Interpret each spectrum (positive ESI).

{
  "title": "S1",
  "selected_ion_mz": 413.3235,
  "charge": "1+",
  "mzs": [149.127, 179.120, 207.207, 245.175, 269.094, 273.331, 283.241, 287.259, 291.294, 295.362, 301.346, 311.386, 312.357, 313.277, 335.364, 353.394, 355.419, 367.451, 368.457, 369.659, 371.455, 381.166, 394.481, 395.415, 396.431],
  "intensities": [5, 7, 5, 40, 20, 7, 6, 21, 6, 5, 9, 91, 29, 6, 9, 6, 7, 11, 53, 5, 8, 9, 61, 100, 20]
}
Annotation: The ion is C22H46NaO5+. This ion alone may not settle the call. Eluted at 27.5 min.

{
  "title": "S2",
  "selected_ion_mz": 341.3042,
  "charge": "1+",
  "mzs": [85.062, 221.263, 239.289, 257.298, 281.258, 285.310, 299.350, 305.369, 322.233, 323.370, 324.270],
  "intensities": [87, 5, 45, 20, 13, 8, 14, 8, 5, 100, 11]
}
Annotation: The ion is C21H41O3+. A better scan would help confirm this. Much of the strong signal is not assigned to this ion. Eluted at 27.7 min.

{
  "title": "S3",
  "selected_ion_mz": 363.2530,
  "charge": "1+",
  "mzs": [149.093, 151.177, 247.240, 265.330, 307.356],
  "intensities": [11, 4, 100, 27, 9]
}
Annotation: The ion is C22H35O4+. A better scan would help confirm this. Eluted at 27.7 min.

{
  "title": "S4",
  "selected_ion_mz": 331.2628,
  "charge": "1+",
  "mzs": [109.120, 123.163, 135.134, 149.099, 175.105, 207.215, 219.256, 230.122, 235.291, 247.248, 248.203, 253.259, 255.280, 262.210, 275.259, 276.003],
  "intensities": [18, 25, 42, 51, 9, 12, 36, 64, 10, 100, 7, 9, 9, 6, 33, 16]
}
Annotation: The ion is C22H35O2+. A better scan would help confirm this. Much of the strong signal is not assigned to this ion. Eluted at 27.9 min.

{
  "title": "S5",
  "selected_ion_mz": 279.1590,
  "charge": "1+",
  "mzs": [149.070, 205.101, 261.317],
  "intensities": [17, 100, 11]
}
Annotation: Best ion formula, uncertain: C16H23O4+. A better scan would help confirm this. Eluted at 27.8 min.

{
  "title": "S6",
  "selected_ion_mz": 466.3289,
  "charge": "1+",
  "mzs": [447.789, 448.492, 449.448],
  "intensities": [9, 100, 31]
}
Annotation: Best ion formula, uncertain: C23H49NO6P+. A better scan would help confirm this. Much of the strong signal is not assigned to this ion. Eluted at 27.4 min.

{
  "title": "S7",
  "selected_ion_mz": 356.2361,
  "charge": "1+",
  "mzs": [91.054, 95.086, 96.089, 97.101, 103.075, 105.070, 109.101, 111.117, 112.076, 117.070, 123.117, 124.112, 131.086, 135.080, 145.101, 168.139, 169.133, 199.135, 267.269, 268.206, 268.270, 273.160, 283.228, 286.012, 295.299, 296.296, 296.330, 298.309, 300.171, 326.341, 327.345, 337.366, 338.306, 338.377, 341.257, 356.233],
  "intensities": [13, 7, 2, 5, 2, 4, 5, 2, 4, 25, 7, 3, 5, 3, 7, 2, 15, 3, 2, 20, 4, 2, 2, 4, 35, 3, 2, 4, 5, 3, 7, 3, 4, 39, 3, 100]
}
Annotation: By mass alone: 168.139 C10H18NO+, 145.101 C11H13+, 131.086 C10H11+, 124.112 C8H14N+, 123.117 C9H15+, 117.070 C9H9+, 112.076 C6H10NO+, 109.101 C8H13+, 105.070 C8H9+, 97.101 C7H13+, 95.086 C7H11+, 91.054 C7H7+. Eluted at 27.6 min.

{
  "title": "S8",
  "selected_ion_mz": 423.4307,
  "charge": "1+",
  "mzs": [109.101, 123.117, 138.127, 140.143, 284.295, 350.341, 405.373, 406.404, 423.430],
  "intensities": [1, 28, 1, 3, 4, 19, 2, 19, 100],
  "ion": ["C8H13+", "C9H15+", "C9H16N+", "C9H18N+", "C18H38NO+", "C23H44NO+", "", "C27H52NO+", "C27H55N2O+ (precursor)"]
}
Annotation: [M+H]+ of C27H54N2O; a weak lead is N-(2,2,6,6-tetramethylpiperidin-4-yl)octadecanamide, CCCCCCCCCCCCCCCCCC(=O)NC1CC(C)(C)NC(C)(C)C1 or something close to it. Class: Fatty Acyls. Eluted at 27.5 min.
Candidates for C27H54N2O [M+H]+, with the chance of each: 0.36 N-(2,2,6,6-tetramethylpiperidin-4-yl)octadecanamide, CCCCCCCCCCCCCCCCCC(=O)NC1CC(C)(C)NC(C)(C)C1 | 0.64 something else

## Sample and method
Species: Homo sapiens
MS platform: LTQ Orbitrap Velos
Sample metadata: time: 48 h; treatment: mock infection; method: lipidomics LC-MS/MS positive mode, HSS T3 column, LTQ Orbitrap Velos; material: primary human airway epithelial cells
Study: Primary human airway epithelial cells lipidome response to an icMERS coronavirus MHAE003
